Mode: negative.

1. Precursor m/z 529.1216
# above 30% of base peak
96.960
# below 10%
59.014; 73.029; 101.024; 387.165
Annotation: Tentative formulas, best first: C23H29O10S2-, score 0.78. Top candidate: [M-H]- of C23H30O10S2. Under C23H29O10S2-: peaks explained: 387.165 C22H27O4S-, 96.960 HO4S-, 59.014 C2H3O2-. Collision energy 27.5.

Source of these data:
Organism listed for the study: Selaginella moellendorffii
MS platform: Q Exactive
Dataset: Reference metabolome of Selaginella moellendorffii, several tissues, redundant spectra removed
